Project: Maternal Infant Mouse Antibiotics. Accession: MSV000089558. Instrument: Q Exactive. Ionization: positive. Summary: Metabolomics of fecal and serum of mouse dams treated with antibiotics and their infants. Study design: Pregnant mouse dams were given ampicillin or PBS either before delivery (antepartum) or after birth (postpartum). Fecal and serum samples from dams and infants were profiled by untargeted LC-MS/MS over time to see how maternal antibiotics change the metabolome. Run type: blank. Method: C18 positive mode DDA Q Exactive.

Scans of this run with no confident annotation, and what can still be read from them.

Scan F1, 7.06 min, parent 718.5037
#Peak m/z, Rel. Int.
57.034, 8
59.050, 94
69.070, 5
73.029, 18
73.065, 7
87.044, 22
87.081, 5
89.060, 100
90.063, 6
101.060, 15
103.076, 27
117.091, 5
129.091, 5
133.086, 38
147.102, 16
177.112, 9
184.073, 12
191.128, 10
Formula candidates: C38H73NO9P+, score 0.65. Top candidate: [M+H]+ of C38H72NO9P. Assuming C38H73NO9P+: fragment formulas: 191.128 C9H19O4+, 184.073 C5H15NO4P+, 147.102 C7H15O3+, 129.091 C7H13O2+, 117.091 C6H13O2+, 103.076 C5H11O2+, 101.060 C5H9O2+, 87.081 C5H11O+, 87.044 C4H7O2+, 73.065 C4H9O+, 73.029 C3H5O2+, 69.070 C5H9+, 59.050 C3H7O+, 57.034 C3H5O+. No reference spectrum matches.

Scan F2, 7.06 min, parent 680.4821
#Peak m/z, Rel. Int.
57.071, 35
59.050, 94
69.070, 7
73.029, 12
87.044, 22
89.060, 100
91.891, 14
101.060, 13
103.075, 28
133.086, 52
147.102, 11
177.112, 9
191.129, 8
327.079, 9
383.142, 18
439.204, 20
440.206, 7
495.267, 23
Ion formula probably C42H67NO4P+. This scan alone may not settle the call.

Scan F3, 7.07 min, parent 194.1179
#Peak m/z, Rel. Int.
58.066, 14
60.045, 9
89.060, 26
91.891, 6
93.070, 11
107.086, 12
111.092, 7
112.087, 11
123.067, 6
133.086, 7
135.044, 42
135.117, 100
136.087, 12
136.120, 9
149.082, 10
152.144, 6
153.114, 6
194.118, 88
Ion formula probably C11H16NO2+. This scan alone may not settle the call. Estimated probability 0.78.
Assigned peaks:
  58.066 = C3H8N+
  60.045 = C2H6NO+
  93.070 = C7H9+
  107.086 = C8H11+ loss of C3H5NO2
  135.044 = C8H7O2+ loss of C3H9N
  135.117 = C10H15+ loss of CHNO2
  194.118 = precursor
Chance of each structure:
  (3-carboxyphenyl)methyl-trimethylazanium, C[N+](C)(C)Cc1cccc(C(=O)O)c1 as [M]+: 24%
  (4-carboxyphenyl)methyl-trimethylazanium, C[N+](C)(C)Cc1ccc(C(=O)O)cc1 as [M]+: 13%
  1,3-Benzodioxolylbutanamine, CCC(N)Cc1ccc2c(c1)OCO2 as [M+H]+: 5%
  something else: 58%

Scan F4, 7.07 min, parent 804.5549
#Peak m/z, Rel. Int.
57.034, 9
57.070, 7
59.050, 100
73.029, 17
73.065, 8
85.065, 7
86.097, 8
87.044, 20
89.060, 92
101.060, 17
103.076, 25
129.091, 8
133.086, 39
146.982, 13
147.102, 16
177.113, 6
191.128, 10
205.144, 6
Ion formula probably C44H80NNaO8P+. Estimated probability 0.88.
Assigned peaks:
  57.034 = C3H5O+
  57.070 = C4H9+
  59.050 = C3H7O+
  73.029 = C3H5O2+
  73.065 = C4H9O+
  85.065 = C5H9O+
  86.097 = C5H12N+
  87.044 = C4H7O2+
  101.060 = C5H9O2+
  103.076 = C5H11O2+
  129.091 = C7H13O2+
  146.982 = C2H5NaO4P+
  147.102 = C7H15O3+
  191.128 = C9H19O4+
  205.144 = C10H21O4+

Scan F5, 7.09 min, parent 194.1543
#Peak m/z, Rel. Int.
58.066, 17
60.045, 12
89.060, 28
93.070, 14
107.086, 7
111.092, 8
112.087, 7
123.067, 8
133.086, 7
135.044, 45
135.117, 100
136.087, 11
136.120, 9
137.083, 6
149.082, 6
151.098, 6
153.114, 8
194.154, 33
C12H20NO+; most likely C12H19NO as [M+H]+. No structure assigned. This scan alone may not settle the call. Estimated probability 0.83.
Assigned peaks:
  58.066 = C3H8N+
  60.045 = C2H6NO+
  93.070 = C7H9+
  107.086 = C8H11+ loss of C4H9NO
  135.117 = C10H15+ loss of C2H5NO
  194.154 = precursor

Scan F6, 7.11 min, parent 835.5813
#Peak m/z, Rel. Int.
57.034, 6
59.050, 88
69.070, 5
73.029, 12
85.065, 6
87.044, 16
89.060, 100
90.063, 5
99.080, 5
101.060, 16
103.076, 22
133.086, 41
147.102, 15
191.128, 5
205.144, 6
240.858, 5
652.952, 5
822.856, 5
By mass alone: 147.102 C7H15O3+, 133.086 C6H13O3+, 103.076 C5H11O2+, 101.060 C5H9O2+, 89.060 C4H9O2+, 87.044 C4H7O2+, 85.065 C5H9O+, 73.029 C3H5O2+, 69.070 C5H9+, 59.050 C3H7O+, 57.034 C3H5O+. No formula scored well. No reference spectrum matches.

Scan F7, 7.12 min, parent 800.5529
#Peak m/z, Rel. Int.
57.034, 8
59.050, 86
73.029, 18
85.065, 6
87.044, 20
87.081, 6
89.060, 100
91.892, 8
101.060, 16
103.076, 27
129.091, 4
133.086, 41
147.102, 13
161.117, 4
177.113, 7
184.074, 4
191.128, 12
By mass alone: 147.102 C7H15O3+, 133.086 C6H13O3+, 103.076 C5H11O2+, 101.060 C5H9O2+, 89.060 C4H9O2+, 87.081 C5H11O+, 87.044 C4H7O2+, 85.065 C5H9O+, 73.029 C3H5O2+, 59.050 C3H7O+, 57.034 C3H5O+. No formula scored well. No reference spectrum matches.

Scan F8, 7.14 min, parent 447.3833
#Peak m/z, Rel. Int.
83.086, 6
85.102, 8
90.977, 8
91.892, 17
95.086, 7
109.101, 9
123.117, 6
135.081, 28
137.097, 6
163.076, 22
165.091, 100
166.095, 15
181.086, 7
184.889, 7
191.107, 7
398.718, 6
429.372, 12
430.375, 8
C29H51O3+; most likely C29H50O3 as [M+H]+. No structure assigned. Estimated probability 0.81.
Assigned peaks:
  83.086 = C6H11+
  85.102 = C6H13+
  95.086 = C7H11+
  109.101 = C8H13+
  123.117 = C9H15+
  135.081 = C9H11O+
  137.097 = C9H13O+
  163.076 = C10H11O2+
  165.091 = C10H13O2+
  181.086 = C10H13O3+
  191.107 = C12H15O2+
  429.372 = C29H49O2+ loss of H2O
Chance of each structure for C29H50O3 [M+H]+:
  Tocopherylquinone, CC1=C(C)C(=O)C(CCC(C)(O)CCCC(C)CCCC(C)CCCC(C)C)=C(C)C1=O: 50%
  CC1=C(C)C(=O)C2(CCC(C)CCCC(C)CCCC(C)CCCC(C)C)OC2(C)C1=O: 6%
  CC1=C(C)C2=C(CCC(C)(CCCC(C)CCCC(C)CCCC(C)C)O2)C(C)(O)C1=O: 6%
  Cc1c(O)c(C)c2c(c1CO)OC(C)(CCCC(C)CCCC(C)CCCC(C)C)CC2: 5%
  CC1=C(C)C(C)(O)C(=O)C2=C1OC(C)(CCCC(C)CCCC(C)CCCC(C)C)CC2: 4%
  something else: 29%
